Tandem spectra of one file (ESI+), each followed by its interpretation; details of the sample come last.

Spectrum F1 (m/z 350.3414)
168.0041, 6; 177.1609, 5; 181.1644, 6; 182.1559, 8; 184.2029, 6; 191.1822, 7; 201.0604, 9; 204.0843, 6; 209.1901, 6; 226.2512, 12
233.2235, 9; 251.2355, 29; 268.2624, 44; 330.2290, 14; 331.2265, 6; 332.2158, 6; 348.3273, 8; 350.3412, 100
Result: Best ion formula, uncertain: C23H44NO+. It comes off at 536 s.

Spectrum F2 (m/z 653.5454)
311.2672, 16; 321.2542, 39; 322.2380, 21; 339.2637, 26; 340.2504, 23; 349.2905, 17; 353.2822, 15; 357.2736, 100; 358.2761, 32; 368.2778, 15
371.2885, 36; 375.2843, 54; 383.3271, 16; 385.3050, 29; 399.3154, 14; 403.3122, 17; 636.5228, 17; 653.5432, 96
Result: Ranked ion formulas (unconfirmed): C38H73N2O6+, score 0.81. If right, neutral C38H72N2O6, [M+H]+. Assuming C38H73N2O6+: assigned ions: 385.3050 C21H41N2O4+, 383.3271 C22H43N2O3+, 375.2843 C19H39N2O5+, 371.2885 C20H39N2O4+, 368.2778 C21H38NO4+, 357.2736 C19H37N2O4+, 353.2822 C25H37O+, 339.2637 C19H35N2O3+, 322.2380 C19H32NO3+, 321.2542 C19H33N2O2+. It comes off at 578 s.

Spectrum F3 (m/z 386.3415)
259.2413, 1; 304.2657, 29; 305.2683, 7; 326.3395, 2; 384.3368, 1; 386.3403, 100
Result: Best ion formula, uncertain: C26H44NO+. A better scan would help confirm this. It comes off at 542 s.

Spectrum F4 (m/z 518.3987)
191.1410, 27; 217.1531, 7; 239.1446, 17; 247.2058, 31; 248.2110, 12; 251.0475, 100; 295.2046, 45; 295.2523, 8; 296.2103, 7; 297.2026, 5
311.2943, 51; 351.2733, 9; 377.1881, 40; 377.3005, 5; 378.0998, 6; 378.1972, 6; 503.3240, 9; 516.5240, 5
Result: Composition C35H52NO2+; not identified further. A better scan would help confirm this. It comes off at 545 s.

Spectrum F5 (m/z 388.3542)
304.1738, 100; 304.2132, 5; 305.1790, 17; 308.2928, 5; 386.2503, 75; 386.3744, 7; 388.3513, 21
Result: Composition C24H47NNaO+; not identified further. This ion alone may not settle the call. Much of the strong signal is not assigned to this ion. It comes off at 580 s.

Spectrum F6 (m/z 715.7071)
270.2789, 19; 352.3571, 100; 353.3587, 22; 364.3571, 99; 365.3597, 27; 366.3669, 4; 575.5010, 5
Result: Ranked ion formulas (unconfirmed): C47H91N2O2+, score 0.21. It comes off at 560 s.

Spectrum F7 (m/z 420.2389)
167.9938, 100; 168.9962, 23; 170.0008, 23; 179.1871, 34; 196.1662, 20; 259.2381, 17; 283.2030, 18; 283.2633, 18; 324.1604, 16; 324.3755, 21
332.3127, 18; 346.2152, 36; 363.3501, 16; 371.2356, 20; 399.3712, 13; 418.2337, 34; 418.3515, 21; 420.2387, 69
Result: Best ion formula, uncertain: C24H38NOS2+. A better scan would help confirm this. Much of the strong signal is not assigned to this ion. It comes off at 599 s.

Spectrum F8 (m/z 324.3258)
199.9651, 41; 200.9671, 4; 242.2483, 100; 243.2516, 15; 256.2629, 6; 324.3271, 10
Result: Likely formula C21H41NO ([M+H]+, ion C21H42NO+). Estimated probability 0.81. It comes off at 532 s.
Structure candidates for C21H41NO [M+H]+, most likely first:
CCCCCCCCCCCCCCC(=O)NC1CCCCC1 (in silico) (0.15)
something else (0.85)
Assigned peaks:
m/z 324.3271 C21H42NO+ precursor
m/z 256.2629 C16H34NO+ loss of C5H8
m/z 242.2483 C15H32NO+ loss of C6H10

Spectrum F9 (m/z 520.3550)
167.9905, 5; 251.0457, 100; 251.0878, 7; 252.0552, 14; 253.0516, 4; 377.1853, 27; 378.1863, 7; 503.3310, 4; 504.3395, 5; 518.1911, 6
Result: Best ion formula, uncertain: C30H51NO4P+. Estimated probability 0.57. It comes off at 563 s.
Structure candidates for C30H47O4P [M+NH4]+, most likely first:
bis(4-nonylphenyl) hydrogen phosphate, CCCCCCCCCc1ccc(OP(=O)(O)Oc2ccc(CCCCCCCCC)cc2)cc1 (0.37)
bis(2-nonylphenyl) hydrogen phosphate, CCCCCCCCCc1ccccc1OP(=O)(O)Oc1ccccc1CCCCCCCCC (0.03)
something else (0.60)
Assigned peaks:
m/z 252.0552 C12H13O4P+•
m/z 251.0457 C12H12O4P+

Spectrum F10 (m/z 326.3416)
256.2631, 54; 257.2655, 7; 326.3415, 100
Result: Likely formula C21H43NO ([M+H]+, ion C21H44NO+). Likely class: Fatty Acyls. Estimated probability 0.99. It comes off at 543 s.
Structure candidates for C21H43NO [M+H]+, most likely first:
amylamine-C16:0, CCCCCCCCCCCCCCCC(=O)NCCCCC (0.16)
N-(3-methylbutyl)hexadecanamide, CCCCCCCCCCCCCCCC(=O)NCCC(C)C (0.10)
CCCCCCCCCCCCCCCC(=O)NCC(C)CC (in silico) (0.06)
something else (0.68)
Assigned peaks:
m/z 326.3415 C21H44NO+ precursor
m/z 256.2631 C16H34NO+ loss of C5H10

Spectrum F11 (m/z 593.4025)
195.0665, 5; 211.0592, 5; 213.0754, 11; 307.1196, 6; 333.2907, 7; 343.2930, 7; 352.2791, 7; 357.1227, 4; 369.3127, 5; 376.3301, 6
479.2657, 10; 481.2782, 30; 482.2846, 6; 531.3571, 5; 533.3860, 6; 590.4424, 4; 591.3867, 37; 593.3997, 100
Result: Best ion formula, uncertain: C32H58NaO8+. A better scan would help confirm this. It comes off at 576 s.

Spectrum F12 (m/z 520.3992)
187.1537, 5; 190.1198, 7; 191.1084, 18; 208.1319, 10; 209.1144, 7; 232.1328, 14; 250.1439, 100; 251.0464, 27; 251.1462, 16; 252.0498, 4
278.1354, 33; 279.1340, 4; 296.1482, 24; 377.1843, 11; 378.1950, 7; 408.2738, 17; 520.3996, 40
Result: Best ion formula, uncertain: C31H54NO5+. A better scan would help confirm this. Estimated probability 0.79. It comes off at 579 s.
Assigned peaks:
m/z 520.3996 C31H54NO5+ precursor
m/z 408.2738 C23H38NO5+
m/z 296.1482 C15H22NO5+
m/z 250.1439 C14H20NO3+
m/z 232.1328 C14H18NO2+

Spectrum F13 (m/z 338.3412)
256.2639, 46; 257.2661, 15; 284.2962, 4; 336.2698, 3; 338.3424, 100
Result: [M+H]+ of C22H43NO; a weak lead is N-cyclohexylhexadecanamide, CCCCCCCCCCCCCCCC(=O)NC1CCCCC1 or something close to it. A better scan would help confirm this. Estimated probability 0.67. It comes off at 577 s.
Structure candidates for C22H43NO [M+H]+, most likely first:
N-cyclohexylhexadecanamide, CCCCCCCCCCCCCCCC(=O)NC1CCCCC1 (0.67)
something else (0.33)
Assigned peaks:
m/z 338.3424 C22H44NO+ precursor
m/z 256.2639 C16H34NO+ loss of C6H10

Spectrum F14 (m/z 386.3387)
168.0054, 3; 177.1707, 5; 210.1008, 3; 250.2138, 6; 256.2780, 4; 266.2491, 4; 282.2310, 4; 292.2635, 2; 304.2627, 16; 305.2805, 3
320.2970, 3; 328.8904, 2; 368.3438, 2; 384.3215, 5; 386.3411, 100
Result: Best ion formula, uncertain: C24H45NNaO+. This ion alone may not settle the call. It comes off at 554 s.

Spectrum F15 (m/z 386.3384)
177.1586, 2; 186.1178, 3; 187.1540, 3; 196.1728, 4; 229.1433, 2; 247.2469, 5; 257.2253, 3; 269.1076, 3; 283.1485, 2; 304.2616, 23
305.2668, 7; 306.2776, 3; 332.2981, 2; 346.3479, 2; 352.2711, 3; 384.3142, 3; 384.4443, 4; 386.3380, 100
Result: Best ion formula, uncertain: C24H45NNaO+. This ion alone may not settle the call. It comes off at 555 s.

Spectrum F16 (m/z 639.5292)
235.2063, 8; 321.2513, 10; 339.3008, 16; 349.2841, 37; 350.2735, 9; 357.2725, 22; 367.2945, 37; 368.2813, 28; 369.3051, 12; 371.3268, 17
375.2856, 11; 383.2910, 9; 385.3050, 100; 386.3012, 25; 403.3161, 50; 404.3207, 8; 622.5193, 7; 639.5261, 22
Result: Ranked ion formulas (unconfirmed): C37H71N2O6+, score 0.23. It comes off at 582 s.

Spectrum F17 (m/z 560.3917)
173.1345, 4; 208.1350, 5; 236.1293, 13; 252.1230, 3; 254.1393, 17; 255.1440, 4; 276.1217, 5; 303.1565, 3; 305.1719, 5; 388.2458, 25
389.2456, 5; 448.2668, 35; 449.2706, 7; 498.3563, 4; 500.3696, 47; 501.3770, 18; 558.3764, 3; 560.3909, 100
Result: Likely formula C31H55NO6 ([M+Na]+, ion C31H55NNaO6+). Estimated probability 0.83. It comes off at 556 s.
Assigned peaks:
m/z 560.3909 C31H55NNaO6+ precursor
m/z 501.3770 C29H52NNaO4+•
m/z 500.3696 C29H51NNaO4+ loss of C2H4O2
m/z 448.2668 C23H39NNaO6+
m/z 388.2458 C21H35NNaO4+
m/z 305.1719 C16H26NaO4+
m/z 303.1565 C16H24NaO4+
m/z 254.1393 C13H20NO4+
m/z 252.1230 C13H18NO4+

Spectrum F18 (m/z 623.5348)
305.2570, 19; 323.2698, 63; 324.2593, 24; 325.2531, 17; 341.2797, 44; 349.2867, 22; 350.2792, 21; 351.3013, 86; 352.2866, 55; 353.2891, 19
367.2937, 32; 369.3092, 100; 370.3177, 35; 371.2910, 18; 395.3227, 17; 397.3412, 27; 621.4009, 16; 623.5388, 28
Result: Best ion formula, uncertain: C37H71N2O5+. Estimated probability 0.80. It comes off at 584 s.
Structure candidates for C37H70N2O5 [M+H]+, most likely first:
CCCCCCC=CCCCCCCCC(=O)OC(CCCCCCCC)CCCCCCC(=O)NC(CCCN)C(=O)O (0.16)
CCCCCCCCC=CCCCCCCCC(=O)OC(CCCCCC)CCCCCCC(=O)NC(CCCN)C(=O)O (0.07)
something else (0.77)
Assigned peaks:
m/z 623.5388 C37H71N2O5+ precursor
m/z 397.3412 C23H45N2O3+
m/z 371.2910 C20H39N2O4+
m/z 369.3092 C21H41N2O3+
m/z 367.2937 C21H39N2O3+
m/z 351.3013 C21H39N2O2+
m/z 341.2797 C19H37N2O3+
m/z 325.2531 C23H33O+
m/z 323.2698 C19H35N2O2+
m/z 305.2570 C19H33N2O+

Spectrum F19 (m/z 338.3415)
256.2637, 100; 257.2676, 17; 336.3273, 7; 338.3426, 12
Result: [M+H]+ of C22H43NO; probably N-cyclohexylhexadecanamide, CCCCCCCCCCCCCCCC(=O)NC1CCCCC1 or a near isomer. Likely class: Fatty Acyls. Estimated probability 0.74. It comes off at 543 s.
Structure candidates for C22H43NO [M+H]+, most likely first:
N-cyclohexylhexadecanamide, CCCCCCCCCCCCCCCC(=O)NC1CCCCC1 (0.74)
something else (0.26)
Assigned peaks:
m/z 338.3426 C22H44NO+ precursor
m/z 256.2637 C16H34NO+ loss of C6H10

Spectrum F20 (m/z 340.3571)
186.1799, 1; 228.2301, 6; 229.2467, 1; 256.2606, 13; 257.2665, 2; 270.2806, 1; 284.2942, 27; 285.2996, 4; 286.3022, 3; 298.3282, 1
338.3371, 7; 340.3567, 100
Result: Composition C22H46NO+; not identified further. A better scan would help confirm this. It comes off at 580 s.

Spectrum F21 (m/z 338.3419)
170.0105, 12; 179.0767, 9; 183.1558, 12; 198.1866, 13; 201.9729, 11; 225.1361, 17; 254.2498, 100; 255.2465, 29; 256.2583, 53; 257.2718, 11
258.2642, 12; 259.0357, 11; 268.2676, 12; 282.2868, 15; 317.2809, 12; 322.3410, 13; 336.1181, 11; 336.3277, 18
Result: Composition C22H44NO+; not identified further. A better scan would help confirm this. Much of the strong signal is not assigned to this ion. It comes off at 537 s.

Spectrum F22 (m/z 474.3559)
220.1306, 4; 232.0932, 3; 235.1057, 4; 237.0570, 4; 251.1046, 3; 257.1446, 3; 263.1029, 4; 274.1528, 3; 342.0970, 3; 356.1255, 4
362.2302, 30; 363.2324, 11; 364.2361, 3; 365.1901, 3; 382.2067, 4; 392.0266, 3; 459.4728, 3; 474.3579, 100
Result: Best ion formula, uncertain: C29H48NO4+. A better scan would help confirm this. It comes off at 557 s.

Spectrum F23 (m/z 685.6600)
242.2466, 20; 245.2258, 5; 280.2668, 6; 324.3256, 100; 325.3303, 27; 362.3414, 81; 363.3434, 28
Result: Ranked ion formulas (unconfirmed): C45H85N2O2+, score 0.66. Assuming C45H85N2O2+: main product ions: 362.3414 C24H44NO+, 324.3256 C21H42NO+, 245.2258 C18H29+, 242.2466 C15H32NO+. It comes off at 530 s.

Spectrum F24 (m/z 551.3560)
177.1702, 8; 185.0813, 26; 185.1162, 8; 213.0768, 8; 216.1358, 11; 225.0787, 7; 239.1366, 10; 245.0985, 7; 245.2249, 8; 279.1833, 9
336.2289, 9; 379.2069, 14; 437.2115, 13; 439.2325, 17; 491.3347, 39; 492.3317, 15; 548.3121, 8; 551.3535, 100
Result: Best ion formula, uncertain: C29H52NaO8+. A better scan would help confirm this. It comes off at 541 s.

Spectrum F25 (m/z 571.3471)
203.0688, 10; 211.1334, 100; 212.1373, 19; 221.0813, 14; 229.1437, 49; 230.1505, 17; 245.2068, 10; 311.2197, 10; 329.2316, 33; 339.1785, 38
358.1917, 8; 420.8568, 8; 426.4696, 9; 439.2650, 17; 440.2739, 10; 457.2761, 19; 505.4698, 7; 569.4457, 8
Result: Best ion formula, uncertain: C30H51O10+. A better scan would help confirm this. Estimated probability 0.77. It comes off at 551 s.
Assigned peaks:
m/z 339.1785 C18H27O6+
m/z 329.2316 C18H33O5+
m/z 229.1437 C12H21O4+
m/z 221.0813 C12H13O4+
m/z 211.1334 C12H19O3+

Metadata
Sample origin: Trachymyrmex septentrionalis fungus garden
MS platform: maXis
This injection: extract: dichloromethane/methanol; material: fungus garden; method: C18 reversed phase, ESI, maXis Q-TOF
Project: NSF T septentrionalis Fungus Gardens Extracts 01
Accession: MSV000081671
